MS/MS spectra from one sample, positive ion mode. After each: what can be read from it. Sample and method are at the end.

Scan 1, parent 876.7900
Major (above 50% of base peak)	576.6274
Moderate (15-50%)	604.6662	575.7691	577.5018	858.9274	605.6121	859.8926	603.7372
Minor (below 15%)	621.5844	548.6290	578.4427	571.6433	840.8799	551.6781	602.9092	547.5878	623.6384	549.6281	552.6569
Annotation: Best ion formula, uncertain: C55H104NO6+. What was isolated is the M+2 isotope of that ion. Retention 27.7 min.

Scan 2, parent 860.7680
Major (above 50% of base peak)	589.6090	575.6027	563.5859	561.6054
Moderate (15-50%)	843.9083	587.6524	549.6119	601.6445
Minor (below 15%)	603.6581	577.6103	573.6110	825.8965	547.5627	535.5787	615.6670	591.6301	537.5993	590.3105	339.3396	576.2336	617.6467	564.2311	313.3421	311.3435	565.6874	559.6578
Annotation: Best ion formula, uncertain: C54H102NO6+. Retention 27.6 min.

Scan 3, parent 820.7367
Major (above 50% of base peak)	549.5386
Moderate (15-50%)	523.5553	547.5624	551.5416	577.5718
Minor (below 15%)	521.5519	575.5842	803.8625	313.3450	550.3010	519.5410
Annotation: Best ion formula, uncertain: C51H98NO6+. A better scan would help confirm this. Retention 27.5 min.

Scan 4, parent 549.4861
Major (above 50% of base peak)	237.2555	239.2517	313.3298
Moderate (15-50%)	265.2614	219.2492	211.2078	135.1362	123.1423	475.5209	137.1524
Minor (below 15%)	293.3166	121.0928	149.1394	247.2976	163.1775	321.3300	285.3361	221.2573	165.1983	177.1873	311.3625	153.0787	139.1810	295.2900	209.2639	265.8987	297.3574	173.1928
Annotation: Best ion formula, uncertain: C35H65O4+. A better scan would help confirm this. Retention 27.7 min.

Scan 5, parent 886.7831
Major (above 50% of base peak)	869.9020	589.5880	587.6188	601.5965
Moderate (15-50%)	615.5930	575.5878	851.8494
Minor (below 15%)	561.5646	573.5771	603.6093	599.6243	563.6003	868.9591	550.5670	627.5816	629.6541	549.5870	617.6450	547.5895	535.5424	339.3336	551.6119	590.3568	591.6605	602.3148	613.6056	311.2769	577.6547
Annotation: Best ion formula, uncertain: C56H104NO6+. Retention 27.6 min.

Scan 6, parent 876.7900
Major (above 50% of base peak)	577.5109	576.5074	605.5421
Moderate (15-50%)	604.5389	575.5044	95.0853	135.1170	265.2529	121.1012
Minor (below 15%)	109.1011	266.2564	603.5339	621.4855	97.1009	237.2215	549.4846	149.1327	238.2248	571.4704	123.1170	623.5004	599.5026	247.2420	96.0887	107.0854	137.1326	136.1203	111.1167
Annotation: Best ion formula, uncertain: C55H104NO6+. What was isolated is the M+2 isotope of that ion. Retention 27.7 min.

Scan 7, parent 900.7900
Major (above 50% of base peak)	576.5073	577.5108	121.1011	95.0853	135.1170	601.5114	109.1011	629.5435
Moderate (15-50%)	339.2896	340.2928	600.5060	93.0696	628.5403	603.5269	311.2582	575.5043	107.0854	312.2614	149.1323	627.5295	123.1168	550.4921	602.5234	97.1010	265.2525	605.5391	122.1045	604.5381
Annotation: Best ion formula, uncertain: C57H104NO6+. What was isolated is the M+2 isotope of that ion. (p = 0.65). Retention 27.6 min.

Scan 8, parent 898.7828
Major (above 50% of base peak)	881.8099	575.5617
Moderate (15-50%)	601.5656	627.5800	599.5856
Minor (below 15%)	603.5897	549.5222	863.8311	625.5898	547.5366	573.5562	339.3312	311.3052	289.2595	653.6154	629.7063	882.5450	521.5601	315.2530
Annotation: Best ion formula, uncertain: C57H104NO6+. (p = 0.64). Retention 27.5 min.
Peak formulas, by exact mass: 549.5222 C36H69O3+ | 625.5898 C43H77O2+

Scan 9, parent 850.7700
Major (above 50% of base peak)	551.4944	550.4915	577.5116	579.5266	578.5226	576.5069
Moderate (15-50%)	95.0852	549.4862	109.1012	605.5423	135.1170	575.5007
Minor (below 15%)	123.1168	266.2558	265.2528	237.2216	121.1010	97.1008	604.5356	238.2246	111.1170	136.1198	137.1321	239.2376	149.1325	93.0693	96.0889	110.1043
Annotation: Small ions: 149.1325 C11H17+, 137.1321 C10H17+, 135.1170 C10H15+, 123.1168 C9H15+, 121.1010 C9H13+, 111.1170 C8H15+, 109.1012 C8H13+, 97.1008 C7H13+, 95.0852 C7H11+, 93.0693 C7H9+. Retention 27.7 min.

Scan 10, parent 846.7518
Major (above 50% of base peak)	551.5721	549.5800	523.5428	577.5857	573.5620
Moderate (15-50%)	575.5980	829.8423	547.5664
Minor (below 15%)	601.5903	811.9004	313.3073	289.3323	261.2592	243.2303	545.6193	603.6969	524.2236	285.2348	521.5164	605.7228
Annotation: Best ion formula, uncertain: C53H100NO6+. Retention 27.6 min.

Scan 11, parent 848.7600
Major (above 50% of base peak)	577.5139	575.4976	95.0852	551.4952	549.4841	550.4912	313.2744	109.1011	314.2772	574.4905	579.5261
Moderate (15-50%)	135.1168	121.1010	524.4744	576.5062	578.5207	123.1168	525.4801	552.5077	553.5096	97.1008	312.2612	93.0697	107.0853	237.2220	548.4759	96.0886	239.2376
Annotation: Ion formula C53H100NO6+; adduct and structure open. What was isolated is the M+2 isotope of that ion. Retention 27.6 min.

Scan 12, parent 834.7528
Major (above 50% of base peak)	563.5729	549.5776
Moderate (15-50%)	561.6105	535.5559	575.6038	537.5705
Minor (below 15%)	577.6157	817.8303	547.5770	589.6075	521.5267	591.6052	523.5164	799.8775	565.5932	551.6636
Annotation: Ion formula C52H100NO6+; adduct and structure open. A better scan would help confirm this. Retention 27.6 min.

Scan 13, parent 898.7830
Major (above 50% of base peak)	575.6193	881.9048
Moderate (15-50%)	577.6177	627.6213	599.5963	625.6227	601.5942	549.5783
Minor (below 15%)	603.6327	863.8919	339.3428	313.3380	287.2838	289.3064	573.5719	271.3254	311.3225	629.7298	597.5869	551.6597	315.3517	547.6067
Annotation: Ion formula C57H104NO6+; adduct and structure open. A better scan would help confirm this. Retention 27.7 min.

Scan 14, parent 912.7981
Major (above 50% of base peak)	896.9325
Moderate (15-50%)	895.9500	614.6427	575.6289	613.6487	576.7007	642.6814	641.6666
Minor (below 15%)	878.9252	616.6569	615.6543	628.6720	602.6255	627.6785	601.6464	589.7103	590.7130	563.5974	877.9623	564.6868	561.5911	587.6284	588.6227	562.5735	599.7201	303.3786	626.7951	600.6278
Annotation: Best ion formula, uncertain: C58H106NO6+. Much of the strong signal is not assigned to this ion. Retention 27.7 min.

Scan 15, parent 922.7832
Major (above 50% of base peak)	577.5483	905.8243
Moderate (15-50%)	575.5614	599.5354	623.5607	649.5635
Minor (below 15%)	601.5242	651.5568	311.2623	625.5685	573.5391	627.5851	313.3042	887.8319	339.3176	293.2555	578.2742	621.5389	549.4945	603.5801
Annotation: Ion formula C59H104NO6+; adduct and structure open. Retention 27.5 min.

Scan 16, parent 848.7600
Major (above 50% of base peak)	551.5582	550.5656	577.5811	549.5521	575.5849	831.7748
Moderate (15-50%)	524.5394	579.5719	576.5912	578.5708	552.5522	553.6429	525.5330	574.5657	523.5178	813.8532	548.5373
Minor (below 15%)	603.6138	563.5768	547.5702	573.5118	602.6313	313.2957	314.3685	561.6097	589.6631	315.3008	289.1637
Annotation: Best ion formula, uncertain: C53H100NO6+. What was isolated is the M+2 isotope of that ion. Retention 27.6 min.

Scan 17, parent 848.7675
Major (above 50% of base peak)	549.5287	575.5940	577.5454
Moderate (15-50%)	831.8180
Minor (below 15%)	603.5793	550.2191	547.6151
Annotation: Ion formula C53H102NO6+; adduct and structure open. A better scan would help confirm this. Retention 27.7 min.

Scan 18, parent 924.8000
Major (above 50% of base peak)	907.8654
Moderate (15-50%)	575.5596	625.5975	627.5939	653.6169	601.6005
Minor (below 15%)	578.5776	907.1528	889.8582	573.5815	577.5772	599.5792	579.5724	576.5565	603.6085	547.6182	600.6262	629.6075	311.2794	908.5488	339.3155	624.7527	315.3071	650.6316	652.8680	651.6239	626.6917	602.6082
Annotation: Best ion formula, uncertain: C59H106NO6+. Retention 27.5 min.

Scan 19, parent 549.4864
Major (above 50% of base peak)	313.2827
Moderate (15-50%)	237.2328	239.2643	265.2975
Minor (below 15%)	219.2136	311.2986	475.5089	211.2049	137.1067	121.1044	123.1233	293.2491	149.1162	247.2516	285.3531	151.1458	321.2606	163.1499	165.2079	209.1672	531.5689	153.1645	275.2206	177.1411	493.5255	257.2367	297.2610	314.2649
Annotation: Best ion formula, uncertain: C35H65O4+. Much of the strong signal is not assigned to this ion. Retention 27.6 min.

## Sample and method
Species: Homo sapiens
MS platform: LTQ Orbitrap Velos
Study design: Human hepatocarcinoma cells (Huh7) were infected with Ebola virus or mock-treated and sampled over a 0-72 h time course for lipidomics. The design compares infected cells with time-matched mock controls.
Extract: chloroform/methanol lipid phase (MPLEx)
Material: hepatocarcinoma cell line cells
Method: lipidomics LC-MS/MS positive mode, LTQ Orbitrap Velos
Time: 72 h
Treatment: mock infection (no virus)
Project: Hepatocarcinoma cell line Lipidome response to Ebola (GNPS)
Keywords: omics, lipidomics, Ebola
Accession: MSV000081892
